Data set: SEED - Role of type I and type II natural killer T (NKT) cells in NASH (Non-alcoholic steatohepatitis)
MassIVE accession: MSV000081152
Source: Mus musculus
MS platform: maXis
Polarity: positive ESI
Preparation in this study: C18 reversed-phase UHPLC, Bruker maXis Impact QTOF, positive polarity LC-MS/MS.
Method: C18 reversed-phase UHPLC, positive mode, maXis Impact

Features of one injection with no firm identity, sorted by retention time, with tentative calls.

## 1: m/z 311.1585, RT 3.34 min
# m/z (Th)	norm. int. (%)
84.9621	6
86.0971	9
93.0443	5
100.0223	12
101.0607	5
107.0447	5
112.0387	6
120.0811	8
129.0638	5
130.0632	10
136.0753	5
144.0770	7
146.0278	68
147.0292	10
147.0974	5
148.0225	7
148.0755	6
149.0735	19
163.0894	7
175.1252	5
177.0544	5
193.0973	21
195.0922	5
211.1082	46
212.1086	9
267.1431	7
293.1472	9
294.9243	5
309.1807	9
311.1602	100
Neutral losses: H2O to 293.1472. Small ions: 144.0770 C5H10N3O2+, 120.0811 C8H10N+, 93.0443 C5H5N2+, 86.0971 C5H12N+.

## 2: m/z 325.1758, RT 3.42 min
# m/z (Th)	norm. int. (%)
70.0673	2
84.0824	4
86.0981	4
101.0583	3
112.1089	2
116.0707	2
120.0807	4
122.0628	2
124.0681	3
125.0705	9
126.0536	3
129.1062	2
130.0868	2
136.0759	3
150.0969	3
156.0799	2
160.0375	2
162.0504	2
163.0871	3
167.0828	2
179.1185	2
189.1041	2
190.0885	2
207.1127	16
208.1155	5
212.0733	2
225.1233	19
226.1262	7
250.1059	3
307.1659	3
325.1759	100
Tentative composition C16H25N2O5+. This scan alone may not settle the call. Confidence 0.71.
Peak assignments: 116.0707 C5H10NO2+ | 120.0807 C8H10N+ | 125.0705 C6H9N2O+ | 130.0868 C6H12NO2+ | 136.0759 C8H10NO+ | 163.0871 C9H11N2O+ | 179.1185 C10H15N2O+ | 207.1127 C11H15N2O2+ | 225.1233 C11H17N2O3+ | 307.1659 C16H23N2O4+ | 325.1759 precursor

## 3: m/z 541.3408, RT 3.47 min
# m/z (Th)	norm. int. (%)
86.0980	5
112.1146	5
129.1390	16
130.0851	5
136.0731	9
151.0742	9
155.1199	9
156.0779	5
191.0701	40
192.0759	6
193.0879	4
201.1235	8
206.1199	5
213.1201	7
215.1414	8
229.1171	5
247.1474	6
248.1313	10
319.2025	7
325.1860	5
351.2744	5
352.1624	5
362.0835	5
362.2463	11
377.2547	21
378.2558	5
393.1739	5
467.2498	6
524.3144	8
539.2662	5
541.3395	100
Tentative composition C30H45N4O5+. Confidence 0.75.
Peak assignments: 129.1390 C7H17N2+ | 151.0742 C7H9N3O+• | 191.0701 C11H11O3+ | 193.0879 C14H11N+• | 201.1235 C9H17N2O3+ | 213.1201 C5H17N4O5+ | 215.1414 C13H17N3+• | 248.1313 C17H16N2+• | 319.2025 C18H27N2O3+ | 377.2547 C20H33N4O3+ | 524.3144 C30H42N3O5+ | 541.3395 precursor

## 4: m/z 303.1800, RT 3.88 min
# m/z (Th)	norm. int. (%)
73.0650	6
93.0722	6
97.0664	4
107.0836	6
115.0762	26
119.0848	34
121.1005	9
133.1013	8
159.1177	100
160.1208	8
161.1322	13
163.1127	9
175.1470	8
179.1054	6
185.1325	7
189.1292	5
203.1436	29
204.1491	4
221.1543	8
C15H27O6+; most likely C15H26O6 as [M+H]+. No structure assigned. Confidence 0.70.
Peak assignments: 73.0650 C4H9O+ | 115.0762 C6H11O2+ | 119.0848 C9H11+ | 121.1005 C9H13+ | 133.1013 C10H13+ | 159.1177 C12H15+ | 161.1322 C12H17+ | 163.1127 C11H15O+ | 185.1325 C14H17+ | 203.1436 C14H19O+ | 221.1543 C14H21O2+

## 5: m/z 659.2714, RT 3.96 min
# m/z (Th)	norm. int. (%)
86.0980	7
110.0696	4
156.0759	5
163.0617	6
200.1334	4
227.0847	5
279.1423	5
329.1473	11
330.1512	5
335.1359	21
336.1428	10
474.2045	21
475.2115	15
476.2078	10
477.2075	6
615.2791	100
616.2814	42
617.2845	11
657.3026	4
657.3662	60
C33H40N4NaO9+; most likely C33H40N4O9 as [M+Na]+. No structure assigned. This ion alone may not settle the call. Confidence 0.84.
Peak assignments: 110.0696 C3H9N3Na+ | 163.0617 C7H7N4O+ | 279.1423 C11H20N4NaO3+ | 329.1473 C16H22N2NaO4+ | 336.1428 C15H23NNaO6+ | 476.2078 C28H30NO6+ | 615.2791 C32H40N4NaO7+

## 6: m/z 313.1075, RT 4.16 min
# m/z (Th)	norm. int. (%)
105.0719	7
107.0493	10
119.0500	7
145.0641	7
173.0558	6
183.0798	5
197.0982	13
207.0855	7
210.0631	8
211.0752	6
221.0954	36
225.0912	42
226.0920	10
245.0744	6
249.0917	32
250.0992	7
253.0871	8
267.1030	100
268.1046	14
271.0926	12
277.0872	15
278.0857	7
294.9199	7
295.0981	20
C18H17O5+; most likely C18H16O5 as [M+H]+. No structure assigned.

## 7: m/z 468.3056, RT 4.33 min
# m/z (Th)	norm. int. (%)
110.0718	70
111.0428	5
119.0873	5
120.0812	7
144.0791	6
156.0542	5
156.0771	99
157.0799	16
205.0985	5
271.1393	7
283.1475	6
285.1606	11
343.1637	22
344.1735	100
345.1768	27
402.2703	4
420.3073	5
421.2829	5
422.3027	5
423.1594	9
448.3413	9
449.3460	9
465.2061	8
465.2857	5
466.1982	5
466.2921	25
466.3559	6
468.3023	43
Tentative composition C24H42N3O6+. This scan alone may not settle the call.

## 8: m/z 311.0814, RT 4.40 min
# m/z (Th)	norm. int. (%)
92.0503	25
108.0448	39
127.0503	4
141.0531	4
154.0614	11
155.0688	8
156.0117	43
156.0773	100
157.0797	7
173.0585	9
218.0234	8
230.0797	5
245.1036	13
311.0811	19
Likely Sulfadimethoxine, COc1cc(NS(=O)(=O)c2ccc(N)cc2)nc(OC)n1 (C12H14N4O4S, [M+H]+). Confidence 0.79.
Ranked candidates for C12H14N4O4S [M+H]+: Sulfadimethoxine, COc1cc(NS(=O)(=O)c2ccc(N)cc2)nc(OC)n1, p=79% | sulphamoprine, COc1cc(OC)nc(NS(=O)(=O)c2ccc(N)cc2)n1, p=9% | Sulfadoxine, COc1ncnc(NS(=O)(=O)c2ccc(N)cc2)c1OC, p=5% | something else, p=7%
Peak assignments: 92.0503 C6H6N+ | 108.0448 C6H6NO+ | 127.0503 C5H7N2O2+ | 154.0614 C6H8N3O2+ | 156.0117 C6H6NO2S+ | 156.0773 C6H10N3O2+ | 218.0234 C6H8N3O4S+ | 245.1036 C12H13N4O2+ | 311.0811 precursor

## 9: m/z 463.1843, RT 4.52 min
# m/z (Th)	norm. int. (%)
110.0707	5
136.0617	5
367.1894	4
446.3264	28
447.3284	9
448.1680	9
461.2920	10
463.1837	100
Tentative composition C24H28N2NaO6+. This scan alone may not settle the call.

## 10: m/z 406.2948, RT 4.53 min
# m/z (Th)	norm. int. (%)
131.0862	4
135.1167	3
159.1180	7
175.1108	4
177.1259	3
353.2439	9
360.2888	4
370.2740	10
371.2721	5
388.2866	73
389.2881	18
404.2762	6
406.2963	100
Composition C24H40NO4+; not identified further. This scan alone may not settle the call.

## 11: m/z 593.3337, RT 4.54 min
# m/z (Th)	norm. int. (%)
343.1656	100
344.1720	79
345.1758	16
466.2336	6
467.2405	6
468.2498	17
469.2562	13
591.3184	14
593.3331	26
C33H45N4O6+; most likely C33H44N4O6 as [M+H]+. No structure assigned. Likely class: Tetrapyrroles and derivatives. Confidence 0.88.
Ranked candidates for C33H44N4O6 [M+H]+: CCC1=C(C)C(=O)NC1CC1=NC(=Cc2[nH]c(CC3NC(=O)C(CC)C3C)c(C)c2CCC(=O)O)C(CCC(=O)O)=C1C (in silico), p=12% | CCC=C(C)C(Cc1[nH]c(C=C2N=C(CC3NC(=O)C(C)=C3CC)C(C)=C2CCC(=O)O)c(CCC(=O)O)c1C)NC=O, p=4% | something else, p=84%
Peak assignments: 343.1656 C19H23N2O4+ | 466.2336 C26H32N3O5+ | 468.2498 C26H34N3O5+ | 469.2562 C26H35N3O5+• | 593.3331 precursor

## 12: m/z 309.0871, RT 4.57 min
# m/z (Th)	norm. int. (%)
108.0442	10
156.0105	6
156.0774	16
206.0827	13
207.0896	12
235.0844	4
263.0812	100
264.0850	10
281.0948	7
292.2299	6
Likely Flazin, O=C(O)c1cc2c([nH]c3ccccc32)c(-c2ccc(CO)o2)n1 (C17H12N2O4, [M+H]+). Likely class: Harmala alkaloids. Confidence 0.80.
Ranked candidates for C17H12N2O4 [M+H]+: Flazin, O=C(O)c1cc2c([nH]c3ccccc32)c(-c2ccc(CO)o2)n1, p=80% | something else, p=20%
Peak assignments: 108.0442 C6H6NO+ | 263.0812 C16H11N2O2+

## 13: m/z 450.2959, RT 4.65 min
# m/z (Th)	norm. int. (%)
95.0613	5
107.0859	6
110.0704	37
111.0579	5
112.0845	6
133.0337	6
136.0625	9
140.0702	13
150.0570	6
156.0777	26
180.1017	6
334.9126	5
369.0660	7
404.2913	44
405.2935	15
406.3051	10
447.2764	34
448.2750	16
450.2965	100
C24H40N3O5+; most likely C24H39N3O5 as [M+H]+. No structure assigned. This scan alone may not settle the call. Confidence 0.80.
Peak assignments: 95.0613 C5H7N2+ | 107.0859 C8H11+ | 110.0704 C5H8N3+ | 136.0625 C7H8N2O+• | 140.0702 C7H10NO2+ | 156.0777 C6H10N3O2+ | 180.1017 C10H14NO2+ | 404.2913 C23H38N3O3+ | 450.2965 precursor

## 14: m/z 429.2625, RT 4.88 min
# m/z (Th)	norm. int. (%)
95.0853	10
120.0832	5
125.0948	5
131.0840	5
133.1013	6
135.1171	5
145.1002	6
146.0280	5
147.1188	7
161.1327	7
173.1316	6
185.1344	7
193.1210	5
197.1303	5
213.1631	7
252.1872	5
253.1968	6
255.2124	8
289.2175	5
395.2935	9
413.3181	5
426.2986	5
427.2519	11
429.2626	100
Tentative composition C24H38NaO5+. This scan alone may not settle the call.

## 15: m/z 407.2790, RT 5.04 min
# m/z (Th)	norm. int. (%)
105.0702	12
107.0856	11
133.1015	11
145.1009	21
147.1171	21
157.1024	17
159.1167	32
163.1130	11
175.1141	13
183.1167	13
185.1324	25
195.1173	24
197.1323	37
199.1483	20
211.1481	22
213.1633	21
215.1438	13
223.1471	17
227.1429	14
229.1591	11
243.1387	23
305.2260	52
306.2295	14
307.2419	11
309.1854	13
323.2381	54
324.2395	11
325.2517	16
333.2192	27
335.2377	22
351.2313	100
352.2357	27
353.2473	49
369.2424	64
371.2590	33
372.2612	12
Composition C24H39O5+; not identified further. Confidence 1.00.
Peak assignments: 105.0702 C8H9+ | 107.0856 C8H11+ | 133.1015 C10H13+ | 145.1009 C11H13+ | 147.1171 C11H15+ | 159.1167 C12H15+ | 183.1167 C14H15+ | 185.1324 C14H17+ | 195.1173 C15H15+ | 197.1323 C15H17+ | 199.1483 C15H19+ | 211.1481 C16H19+ | 213.1633 C16H21+ | 215.1438 C15H19O+ | 229.1591 C16H21O+ | 305.2260 C23H29+ | 307.2419 C23H31+ | 309.1854 C21H25O2+ | 323.2381 C23H31O+ | 325.2517 C23H33O+ | 335.2377 C24H31O+ | 353.2473 C24H33O2+ | 371.2590 C24H35O3+

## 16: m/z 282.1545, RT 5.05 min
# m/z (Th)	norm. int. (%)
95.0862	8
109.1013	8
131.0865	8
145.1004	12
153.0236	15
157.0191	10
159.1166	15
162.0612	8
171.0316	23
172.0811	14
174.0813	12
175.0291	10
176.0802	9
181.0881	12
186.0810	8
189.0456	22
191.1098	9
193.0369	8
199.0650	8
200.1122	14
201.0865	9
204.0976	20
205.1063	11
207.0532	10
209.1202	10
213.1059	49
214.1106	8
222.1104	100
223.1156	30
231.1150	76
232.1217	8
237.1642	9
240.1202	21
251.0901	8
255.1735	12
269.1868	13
Small ions: 95.0862 C7H11+.
